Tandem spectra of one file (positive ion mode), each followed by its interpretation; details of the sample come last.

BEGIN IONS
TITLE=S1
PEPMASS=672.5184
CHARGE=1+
133.0855 100 C6H13O3+
177.1115 27 C8H17O4+
117.0907 11 C6H13O2+
489.3537 10
97.1010 5 C7H13+
309.2778 4 C20H37O2+
184.0727 4
111.1166 4
103.0389 3
131.0697 3
END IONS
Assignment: Tentatively CCCCCCCCCCCCCCOCCOCCOCCOCCOCCOCCOCCOCCOCCOCCO or a related isomer (C34H70O11, [M+NH4]+). Class: Organooxygen compounds. (p = 0.52). Eluted at 1338 s.
Structure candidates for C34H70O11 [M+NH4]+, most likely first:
- CCCCCCCCCCCCCCOCCOCCOCCOCCOCCOCCOCCOCCOCCOCCO (0.31)
- other (0.69)

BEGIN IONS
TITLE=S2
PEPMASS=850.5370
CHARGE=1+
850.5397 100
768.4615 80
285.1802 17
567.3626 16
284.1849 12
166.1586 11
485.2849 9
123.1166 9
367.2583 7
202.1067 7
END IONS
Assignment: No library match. No confident formula. Fragments with one fitting formula: 166.1586 C11H20N+, 123.1166 C9H15+. Eluted at 1324 s.

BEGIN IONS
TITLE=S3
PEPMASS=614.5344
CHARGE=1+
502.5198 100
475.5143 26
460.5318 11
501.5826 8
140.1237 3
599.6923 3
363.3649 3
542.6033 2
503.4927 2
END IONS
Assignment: Likely inorganic or metal-containing ion. (p = 0.80). Eluted at 1289 s.

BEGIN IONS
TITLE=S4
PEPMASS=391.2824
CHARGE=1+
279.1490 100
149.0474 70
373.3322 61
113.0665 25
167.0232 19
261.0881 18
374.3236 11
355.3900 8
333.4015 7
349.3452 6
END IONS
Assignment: Tentative composition C22H40NaO4+. A better scan would help confirm this. Some main peaks are unassigned, so the spectrum may be mixed. Eluted at 1319 s.

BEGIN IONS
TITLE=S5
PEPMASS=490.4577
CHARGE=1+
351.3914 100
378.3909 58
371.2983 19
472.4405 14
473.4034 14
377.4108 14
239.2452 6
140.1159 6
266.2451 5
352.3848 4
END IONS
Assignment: Ion formula C28H56N7+; adduct and structure open. A better scan would help confirm this. Some main peaks are unassigned, so the spectrum may be mixed. Eluted at 1309 s.

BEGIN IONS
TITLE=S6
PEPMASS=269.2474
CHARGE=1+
269.2465 100 C17H33O2+ (precursor)
219.2101 49 C16H27+ (CH6O2 lost)
251.2362 40 C17H31O+ (H2O lost)
135.1165 33 C10H15+ (C7H18O2 lost)
237.2206 29 C16H29O+ (CH4O lost)
149.1321 28
95.0854 26 C7H11+ (C10H22O2 lost)
109.1010 25 C8H13+ (C9H20O2 lost)
97.1010 24 C7H13+ (C10H20O2 lost)
121.1010 22 C9H13+ (C8H20O2 lost)
END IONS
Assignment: Ion formula C17H33O2+; adduct and structure open. Class: Fatty Acyls. (p = 1.00). Eluted at 1301 s.

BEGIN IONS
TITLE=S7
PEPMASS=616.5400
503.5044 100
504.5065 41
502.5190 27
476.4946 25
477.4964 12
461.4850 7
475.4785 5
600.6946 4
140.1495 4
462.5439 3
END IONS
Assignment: Likely inorganic or metal-containing ion. (p = 0.80). Eluted at 1317 s.

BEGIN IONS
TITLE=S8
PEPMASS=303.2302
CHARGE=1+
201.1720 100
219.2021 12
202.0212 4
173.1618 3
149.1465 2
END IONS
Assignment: Tentative composition C20H31O2+. A better scan would help confirm this. Some main peaks are unassigned, so the spectrum may be mixed. Eluted at 1341 s.

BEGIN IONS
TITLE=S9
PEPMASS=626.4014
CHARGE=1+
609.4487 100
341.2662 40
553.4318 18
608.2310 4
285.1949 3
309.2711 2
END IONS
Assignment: Ion formula C37H56NO7+; adduct and structure open. A better scan would help confirm this. Some main peaks are unassigned, so the spectrum may be mixed. Eluted at 1324 s.

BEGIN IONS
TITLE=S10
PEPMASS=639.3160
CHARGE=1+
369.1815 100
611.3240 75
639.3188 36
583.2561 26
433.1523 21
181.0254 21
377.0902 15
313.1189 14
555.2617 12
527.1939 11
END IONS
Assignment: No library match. No confident formula. Neutral losses: CO to 611.3240, C4H8 to 583.2561. Eluted at 1349 s.

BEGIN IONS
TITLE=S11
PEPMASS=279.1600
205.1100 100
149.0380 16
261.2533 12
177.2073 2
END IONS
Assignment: Ion formula C16H23O4+; adduct and structure open. A better scan would help confirm this. Some main peaks are unassigned, so the spectrum may be mixed. Eluted at 1349 s.

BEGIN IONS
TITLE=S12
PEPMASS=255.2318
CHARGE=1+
255.2310 100 C16H31O2+ (precursor)
100.1119 4
95.0855 3 C7H11+ (C9H20O2 lost)
109.1009 2 C8H13+ (C8H18O2 lost)
97.1010 2 C7H13+ (C9H18O2 lost)
123.1165 2 C9H15+ (C7H16O2 lost)
219.2097 1 C16H27+ (2 H2O lost)
237.2201 1 C16H29O+ (H2O lost)
149.1319 1
111.1165 1 C8H15+ (C8H16O2 lost)
END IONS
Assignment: Ion formula C16H31O2+; adduct and structure open. (p = 1.00). Eluted at 1283 s.

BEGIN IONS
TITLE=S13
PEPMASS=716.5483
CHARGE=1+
133.0855 100 C6H13O3+
177.1114 25 C8H17O4+
117.0907 13 C6H13O2+
631.3577 10
131.0698 6 C6H11O3+
97.1010 5 C7H13+
111.1165 4 C8H15+
175.0961 3
283.2620 3
221.1373 3
END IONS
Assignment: Tentatively CCCCCCCCCCCCCCOCCOCCOCCOCCOCCOCCOCCOCCOCCOCCOCCO or a related isomer (C36H74O12, [M+NH4]+). Class: Organooxygen compounds. (p = 0.52). Eluted at 1321 s.
Structure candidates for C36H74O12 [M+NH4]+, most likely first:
- CCCCCCCCCCCCCCOCCOCCOCCOCCOCCOCCOCCOCCOCCOCCOCCO (0.44)
- other (0.56)

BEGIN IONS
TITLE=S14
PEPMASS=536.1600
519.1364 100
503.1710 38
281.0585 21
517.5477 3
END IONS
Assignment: Likely siloxane background ion. A better scan would help confirm this. (p = 0.93). Eluted at 1358 s.

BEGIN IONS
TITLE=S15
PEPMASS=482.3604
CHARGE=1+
104.1068 100 C5H14NO+
482.3587 46 C24H53NO6P+ (precursor)
184.0728 19 C5H15NO4P+
133.0855 9
124.9995 3
177.1115 2
283.1738 2
END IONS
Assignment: A weak lead: LPC O-16:0, C24H52NO6P, [M+H]+. (p = 0.67). Eluted at 1289 s.

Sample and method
Organism or sample type: Homo sapiens
Instrument: LTQ Orbitrap Velos
Treatment: icMERS-CoV infection
Method: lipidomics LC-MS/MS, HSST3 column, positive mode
Material: primary lung fibroblasts
Time: 36 h
Data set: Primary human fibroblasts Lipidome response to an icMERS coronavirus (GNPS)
